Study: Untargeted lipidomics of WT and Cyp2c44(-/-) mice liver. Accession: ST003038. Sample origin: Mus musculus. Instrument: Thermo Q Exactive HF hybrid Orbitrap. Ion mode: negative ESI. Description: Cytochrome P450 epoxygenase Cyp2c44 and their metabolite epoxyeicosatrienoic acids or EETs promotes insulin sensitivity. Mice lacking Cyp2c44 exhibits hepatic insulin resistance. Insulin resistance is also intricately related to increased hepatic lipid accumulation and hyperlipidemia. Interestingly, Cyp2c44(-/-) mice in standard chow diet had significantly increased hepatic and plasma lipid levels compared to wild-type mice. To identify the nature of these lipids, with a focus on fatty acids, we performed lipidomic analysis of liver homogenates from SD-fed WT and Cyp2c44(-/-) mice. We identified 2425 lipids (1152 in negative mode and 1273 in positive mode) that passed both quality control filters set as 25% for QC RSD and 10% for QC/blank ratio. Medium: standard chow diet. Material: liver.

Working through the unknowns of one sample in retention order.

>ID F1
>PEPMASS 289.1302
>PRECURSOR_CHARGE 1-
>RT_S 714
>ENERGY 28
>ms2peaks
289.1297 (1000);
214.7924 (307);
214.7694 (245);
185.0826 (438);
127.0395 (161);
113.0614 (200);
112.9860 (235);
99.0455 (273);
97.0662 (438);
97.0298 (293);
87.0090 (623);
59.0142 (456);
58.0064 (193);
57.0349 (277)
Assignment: Best ion formula, uncertain: C13H21O7-.
Peak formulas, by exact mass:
- 57.0349: C3H5O-
- 59.0142: C2H3O2-
- 87.0090: C3H3O3-
- 97.0298: C5H5O2-
- 97.0662: C6H9O-
- 99.0455: C5H7O2-
- 113.0614: C6H9O2-
- 127.0395: C6H7O3-
- 185.0826: C9H13O4-
- 289.1297: C13H21O7- precursor

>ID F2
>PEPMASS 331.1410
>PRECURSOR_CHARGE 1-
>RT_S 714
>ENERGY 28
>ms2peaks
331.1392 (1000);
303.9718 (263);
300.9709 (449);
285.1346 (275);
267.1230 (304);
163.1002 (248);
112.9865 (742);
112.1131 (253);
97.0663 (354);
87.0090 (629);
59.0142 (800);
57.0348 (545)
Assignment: Best ion formula, uncertain: C15H23O8-. This scan alone may not settle the call. The spectrum may be mixed.
Peak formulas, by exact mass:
- 57.0348: C3H5O-
- 59.0142: C2H3O2-
- 87.0090: C3H3O3-
- 97.0663: C6H9O-
- 285.1346: C14H21O6-
- 331.1392: C15H23O8- precursor

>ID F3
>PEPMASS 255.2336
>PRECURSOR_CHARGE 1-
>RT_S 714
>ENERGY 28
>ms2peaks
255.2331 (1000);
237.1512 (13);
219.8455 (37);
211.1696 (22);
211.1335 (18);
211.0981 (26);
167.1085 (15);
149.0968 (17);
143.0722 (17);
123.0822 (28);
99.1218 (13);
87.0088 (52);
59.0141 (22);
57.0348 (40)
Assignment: Ion C16H31O2-, likely [M-H]- of C16H32O2; structure open.

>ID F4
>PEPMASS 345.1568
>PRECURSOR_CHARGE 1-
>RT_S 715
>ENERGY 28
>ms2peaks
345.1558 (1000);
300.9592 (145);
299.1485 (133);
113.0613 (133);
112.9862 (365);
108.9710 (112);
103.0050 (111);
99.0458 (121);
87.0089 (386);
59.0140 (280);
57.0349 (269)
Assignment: Probably not a sample metabolite as such: magnesium adduct ion, MgC15H28NO4Cl-. The spectrum may be mixed.

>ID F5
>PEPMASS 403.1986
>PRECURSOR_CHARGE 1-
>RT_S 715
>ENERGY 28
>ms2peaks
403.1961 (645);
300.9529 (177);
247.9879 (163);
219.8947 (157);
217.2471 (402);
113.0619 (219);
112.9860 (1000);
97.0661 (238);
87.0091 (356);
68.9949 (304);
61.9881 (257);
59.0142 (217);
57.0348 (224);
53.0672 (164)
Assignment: Best ion formula, uncertain: C19H31O9-. The call may need more than this one scan. Much of the strong signal is not assigned to this ion. The spectrum may be mixed.

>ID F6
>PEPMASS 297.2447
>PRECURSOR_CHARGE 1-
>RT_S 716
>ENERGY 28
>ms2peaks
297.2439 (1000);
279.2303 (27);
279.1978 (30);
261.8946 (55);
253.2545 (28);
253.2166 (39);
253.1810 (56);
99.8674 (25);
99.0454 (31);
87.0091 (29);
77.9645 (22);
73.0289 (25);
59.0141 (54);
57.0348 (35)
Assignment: Best ion formula, uncertain: C18H33O3-. The spectrum may be mixed.
Peak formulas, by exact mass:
- 57.0348: C3H5O-
- 59.0141: C2H3O2-
- 73.0289: C3H5O2-
- 87.0091: C3H3O3-
- 99.0454: C5H7O2-
- 253.1810: C15H25O3-
- 253.2545: C17H33O-
- 297.2439: C18H33O3- precursor

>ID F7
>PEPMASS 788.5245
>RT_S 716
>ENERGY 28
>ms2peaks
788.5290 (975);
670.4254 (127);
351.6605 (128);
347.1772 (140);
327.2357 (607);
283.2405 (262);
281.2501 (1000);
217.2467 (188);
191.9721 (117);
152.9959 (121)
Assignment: Ion C45H75NO8P-, likely [M-H]- of C45H76NO8P; structure open. Likely class: Glycerophospholipids. This scan alone may not settle the call.
Peak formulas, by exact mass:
- 152.9959: C3H6O5P-
- 281.2501: C18H33O2-
- 347.1772: C20H28O3P-
- 670.4254: C39H61NO6P-
- 788.5290: C45H75NO8P- precursor

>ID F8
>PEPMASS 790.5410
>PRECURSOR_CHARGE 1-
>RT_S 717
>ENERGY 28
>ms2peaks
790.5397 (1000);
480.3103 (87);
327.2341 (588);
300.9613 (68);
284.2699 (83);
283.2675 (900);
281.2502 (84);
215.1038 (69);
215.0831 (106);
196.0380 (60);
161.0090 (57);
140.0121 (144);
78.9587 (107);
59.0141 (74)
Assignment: Ion formula C45H77NO8P-; adduct and structure open.

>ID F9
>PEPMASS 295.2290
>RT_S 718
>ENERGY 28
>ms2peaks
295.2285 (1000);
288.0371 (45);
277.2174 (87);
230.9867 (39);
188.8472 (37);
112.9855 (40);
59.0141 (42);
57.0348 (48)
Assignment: Best ion formula, uncertain: C18H31O3-.
Peak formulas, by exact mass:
- 57.0348: C3H5O-
- 59.0141: C2H3O2-
- 277.2174: C18H29O2-
- 295.2285: C18H31O3- precursor

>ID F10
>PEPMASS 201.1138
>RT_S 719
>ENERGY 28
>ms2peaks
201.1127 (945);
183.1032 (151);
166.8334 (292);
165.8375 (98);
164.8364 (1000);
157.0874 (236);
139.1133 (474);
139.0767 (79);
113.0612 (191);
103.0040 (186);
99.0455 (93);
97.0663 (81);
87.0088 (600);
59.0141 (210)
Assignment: Ion formula C10H17O4-; adduct and structure open. The spectrum may be mixed.
Peak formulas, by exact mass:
- 59.0141: C2H3O2-
- 87.0088: C3H3O3-
- 97.0663: C6H9O-
- 99.0455: C5H7O2-
- 103.0040: C3H3O4-
- 113.0612: C6H9O2-
- 139.0767: C8H11O2-
- 139.1133: C9H15O-
- 157.0874: C8H13O3-
- 183.1032: C10H15O3-
- 201.1127: C10H17O4- precursor

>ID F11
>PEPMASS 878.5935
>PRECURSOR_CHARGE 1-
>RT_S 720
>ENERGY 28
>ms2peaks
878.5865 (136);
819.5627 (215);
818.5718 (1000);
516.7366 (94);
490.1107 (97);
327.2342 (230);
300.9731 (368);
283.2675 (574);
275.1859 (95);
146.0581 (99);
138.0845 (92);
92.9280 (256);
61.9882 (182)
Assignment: Ion formula C49H85NO10P-; adduct and structure open.

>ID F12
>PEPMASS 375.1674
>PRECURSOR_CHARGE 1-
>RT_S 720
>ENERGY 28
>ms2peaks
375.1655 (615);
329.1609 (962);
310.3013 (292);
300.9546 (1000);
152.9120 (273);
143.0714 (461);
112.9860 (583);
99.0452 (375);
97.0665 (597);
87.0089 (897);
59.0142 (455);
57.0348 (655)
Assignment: Best ion formula, uncertain: C17H27O9-. Another ion of the same compound would help confirm this.
Peak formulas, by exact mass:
- 57.0348: C3H5O-
- 59.0142: C2H3O2-
- 87.0089: C3H3O3-
- 97.0665: C6H9O-
- 99.0452: C5H7O2-
- 143.0714: C7H11O3-
- 329.1609: C16H25O7-
- 375.1655: C17H27O9- precursor

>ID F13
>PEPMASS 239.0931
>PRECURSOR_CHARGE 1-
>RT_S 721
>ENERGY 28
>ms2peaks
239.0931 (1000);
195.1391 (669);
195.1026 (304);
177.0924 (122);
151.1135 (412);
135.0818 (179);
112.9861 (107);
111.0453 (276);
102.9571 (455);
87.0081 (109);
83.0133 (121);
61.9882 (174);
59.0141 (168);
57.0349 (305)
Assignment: Best ion formula, uncertain: C12H15O5-.
Peak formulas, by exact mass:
- 57.0349: C3H5O-
- 59.0141: C2H3O2-
- 83.0133: C4H3O2-
- 87.0081: C3H3O3-
- 111.0453: C6H7O2-
- 135.0818: C9H11O-
- 151.1135: C10H15O-
- 177.0924: C11H13O2-
- 195.1026: C11H15O3-
- 239.0931: C12H15O5- precursor

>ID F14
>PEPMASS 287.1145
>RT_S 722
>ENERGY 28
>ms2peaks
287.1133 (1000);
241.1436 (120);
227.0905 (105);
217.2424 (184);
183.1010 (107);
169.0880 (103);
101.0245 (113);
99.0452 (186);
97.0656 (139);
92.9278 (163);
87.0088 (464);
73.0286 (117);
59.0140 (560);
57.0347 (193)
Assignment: Best ion formula, uncertain: C13H19O7-. The spectrum may be mixed.
Peak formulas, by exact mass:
- 57.0347: C3H5O-
- 59.0140: C2H3O2-
- 87.0088: C3H3O3-
- 97.0656: C6H9O-
- 99.0452: C5H7O2-
- 101.0245: C4H5O3-
- 169.0880: C9H13O3-
- 287.1133: C13H19O7- precursor

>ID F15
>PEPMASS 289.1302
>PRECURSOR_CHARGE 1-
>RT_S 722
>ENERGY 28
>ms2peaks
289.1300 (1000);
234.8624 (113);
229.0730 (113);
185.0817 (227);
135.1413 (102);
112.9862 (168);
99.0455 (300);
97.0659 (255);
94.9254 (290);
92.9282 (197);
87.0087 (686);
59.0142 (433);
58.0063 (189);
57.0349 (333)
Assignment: Best ion formula, uncertain: C13H21O7-.
Peak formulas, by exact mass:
- 57.0349: C3H5O-
- 59.0142: C2H3O2-
- 87.0087: C3H3O3-
- 97.0659: C6H9O-
- 99.0455: C5H7O2-
- 185.0817: C9H13O4-
- 229.0730: C10H13O6-
- 289.1300: C13H21O7- precursor

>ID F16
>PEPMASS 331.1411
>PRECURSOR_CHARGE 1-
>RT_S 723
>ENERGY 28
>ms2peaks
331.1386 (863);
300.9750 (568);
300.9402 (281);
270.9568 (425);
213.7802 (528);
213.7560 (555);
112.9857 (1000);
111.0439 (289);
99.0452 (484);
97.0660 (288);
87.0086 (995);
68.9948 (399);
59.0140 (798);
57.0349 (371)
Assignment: Best ion formula, uncertain: C15H23O8-. This scan alone may not settle the call. The spectrum may be mixed.

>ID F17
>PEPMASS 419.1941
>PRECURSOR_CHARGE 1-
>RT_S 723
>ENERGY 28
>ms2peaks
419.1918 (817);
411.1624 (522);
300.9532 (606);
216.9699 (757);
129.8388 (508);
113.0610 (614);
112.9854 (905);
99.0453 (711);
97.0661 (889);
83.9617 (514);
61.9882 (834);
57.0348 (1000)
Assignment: Best ion formula, uncertain: C19H31O10-. This scan alone may not settle the call. Much of the strong signal is not assigned to this ion. The spectrum may be mixed.

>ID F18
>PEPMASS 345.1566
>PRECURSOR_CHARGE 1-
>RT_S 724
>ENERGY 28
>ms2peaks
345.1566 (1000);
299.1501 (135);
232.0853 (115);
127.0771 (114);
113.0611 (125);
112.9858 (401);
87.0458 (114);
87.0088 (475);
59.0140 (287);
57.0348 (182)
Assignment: Probably not a sample metabolite as such: magnesium adduct ion, MgC15H28NO4Cl-.

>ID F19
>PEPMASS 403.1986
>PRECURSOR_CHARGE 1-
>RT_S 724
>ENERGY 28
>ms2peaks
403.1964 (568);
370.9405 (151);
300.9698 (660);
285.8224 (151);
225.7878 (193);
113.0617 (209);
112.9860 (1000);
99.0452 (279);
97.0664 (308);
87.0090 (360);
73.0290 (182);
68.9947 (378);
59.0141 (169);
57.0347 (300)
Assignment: Best ion formula, uncertain: C19H31O9-. The call may need more than this one scan. Much of the strong signal is not assigned to this ion. The spectrum may be mixed.

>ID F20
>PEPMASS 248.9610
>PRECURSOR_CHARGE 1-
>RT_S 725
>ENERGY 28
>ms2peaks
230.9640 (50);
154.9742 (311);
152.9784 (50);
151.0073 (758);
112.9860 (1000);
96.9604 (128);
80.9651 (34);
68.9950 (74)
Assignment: Reads as inorganic or metal-containing ion.

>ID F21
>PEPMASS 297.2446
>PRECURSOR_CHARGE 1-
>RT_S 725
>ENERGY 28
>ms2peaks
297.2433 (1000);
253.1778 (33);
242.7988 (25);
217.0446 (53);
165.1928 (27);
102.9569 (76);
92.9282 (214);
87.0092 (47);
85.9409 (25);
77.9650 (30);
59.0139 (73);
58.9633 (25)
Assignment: Best ion formula, uncertain: C18H33O3-. This scan alone may not settle the call. The spectrum may be mixed.

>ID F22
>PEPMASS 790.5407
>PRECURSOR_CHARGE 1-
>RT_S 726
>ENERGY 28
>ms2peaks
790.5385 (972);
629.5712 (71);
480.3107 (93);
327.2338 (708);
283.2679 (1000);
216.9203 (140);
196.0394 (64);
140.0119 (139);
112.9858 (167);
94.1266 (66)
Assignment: Ion formula C45H77NO8P-; adduct and structure open. This scan alone may not settle the call.

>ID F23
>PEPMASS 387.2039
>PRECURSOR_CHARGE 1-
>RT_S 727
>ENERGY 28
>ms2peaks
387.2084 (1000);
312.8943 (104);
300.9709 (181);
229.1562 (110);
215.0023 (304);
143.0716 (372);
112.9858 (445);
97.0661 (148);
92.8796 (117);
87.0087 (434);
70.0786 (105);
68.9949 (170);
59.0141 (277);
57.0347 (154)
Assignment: Small ions: 143.0716 C7H11O3-, 97.0661 C6H9O-, 87.0087 C3H3O3-, 59.0141 C2H3O2-, 57.0347 C3H5O-. The spectrum may be mixed.

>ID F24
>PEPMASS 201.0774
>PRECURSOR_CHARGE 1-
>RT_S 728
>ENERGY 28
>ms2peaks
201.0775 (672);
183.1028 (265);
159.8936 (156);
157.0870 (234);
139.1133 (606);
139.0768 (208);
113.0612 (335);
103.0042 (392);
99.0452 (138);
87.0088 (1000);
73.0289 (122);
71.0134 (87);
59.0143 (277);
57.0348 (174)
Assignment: Ion C9H13O5-, likely [M-H]- of C9H14O5; structure open. The spectrum may be mixed.
Peak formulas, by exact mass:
- 57.0348: C3H5O-
- 59.0143: C2H3O2-
- 71.0134: C3H3O2-
- 73.0289: C3H5O2-
- 87.0088: C3H3O3-
- 99.0452: C5H7O2-
- 103.0042: C3H3O4-
- 113.0612: C6H9O2-
- 139.0768: C8H11O2-
- 157.0870: C8H13O3-
- 201.0775: C9H13O5- precursor

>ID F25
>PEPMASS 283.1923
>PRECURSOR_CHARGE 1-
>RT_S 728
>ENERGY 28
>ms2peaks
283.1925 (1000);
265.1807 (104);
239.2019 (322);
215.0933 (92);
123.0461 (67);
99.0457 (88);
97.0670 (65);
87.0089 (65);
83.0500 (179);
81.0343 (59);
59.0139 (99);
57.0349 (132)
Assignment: Ion C16H27O4-, likely [M-H]- of C16H28O4; structure open. The spectrum may be mixed.
Peak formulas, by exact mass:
- 57.0349: C3H5O-
- 59.0139: C2H3O2-
- 81.0343: C5H5O-
- 83.0500: C5H7O-
- 87.0089: C3H3O3-
- 97.0670: C6H9O-
- 99.0457: C5H7O2-
- 123.0461: C7H7O2-
- 239.2019: C15H27O2-
- 265.1807: C16H25O3-
- 283.1925: C16H27O4- precursor

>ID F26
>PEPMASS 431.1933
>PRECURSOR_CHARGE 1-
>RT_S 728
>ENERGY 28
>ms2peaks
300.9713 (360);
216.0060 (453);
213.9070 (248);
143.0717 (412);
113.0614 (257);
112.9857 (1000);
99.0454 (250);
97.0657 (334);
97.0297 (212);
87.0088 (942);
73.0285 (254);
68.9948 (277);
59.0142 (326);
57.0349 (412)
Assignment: Best ion formula, uncertain: C20H31O10-. The spectrum may be mixed.
Peak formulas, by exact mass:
- 57.0349: C3H5O-
- 59.0142: C2H3O2-
- 87.0088: C3H3O3-
- 97.0297: C5H5O2-
- 97.0657: C6H9O-
- 99.0454: C5H7O2-
- 113.0614: C6H9O2-
- 143.0717: C7H11O3-

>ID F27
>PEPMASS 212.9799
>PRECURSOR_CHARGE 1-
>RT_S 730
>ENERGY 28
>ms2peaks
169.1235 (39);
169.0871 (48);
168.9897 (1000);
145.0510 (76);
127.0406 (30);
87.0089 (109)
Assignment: [M-H]- of C4HF7O2; best candidate, uncertain: PFBA, O=C(O)C(F)(F)C(F)(F)C(F)(F)F. Likely class: Alkyl halides.
Peak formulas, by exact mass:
- 168.9897: C3F7-
Candidates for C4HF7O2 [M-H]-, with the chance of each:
- PFBA, O=C(O)C(F)(F)C(F)(F)C(F)(F)F (0.57)
- other (0.43)

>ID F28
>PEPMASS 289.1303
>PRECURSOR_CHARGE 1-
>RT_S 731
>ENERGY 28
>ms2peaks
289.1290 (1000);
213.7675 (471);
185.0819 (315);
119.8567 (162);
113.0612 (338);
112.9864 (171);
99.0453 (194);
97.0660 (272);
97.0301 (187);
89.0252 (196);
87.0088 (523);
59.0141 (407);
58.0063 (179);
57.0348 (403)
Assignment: Best ion formula, uncertain: C13H21O7-.
Peak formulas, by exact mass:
- 57.0348: C3H5O-
- 59.0141: C2H3O2-
- 87.0088: C3H3O3-
- 89.0252: C3H5O3-
- 97.0301: C5H5O2-
- 97.0660: C6H9O-
- 99.0453: C5H7O2-
- 113.0612: C6H9O2-
- 185.0819: C9H13O4-
- 289.1290: C13H21O7- precursor

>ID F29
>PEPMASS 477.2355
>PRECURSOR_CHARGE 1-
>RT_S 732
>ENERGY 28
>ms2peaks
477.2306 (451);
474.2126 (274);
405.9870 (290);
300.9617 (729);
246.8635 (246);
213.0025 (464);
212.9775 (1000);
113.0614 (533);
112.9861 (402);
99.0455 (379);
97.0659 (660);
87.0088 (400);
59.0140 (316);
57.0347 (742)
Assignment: Best ion formula, uncertain: C22H37O11-. Another ion of the same compound would help confirm this. The spectrum may be mixed.
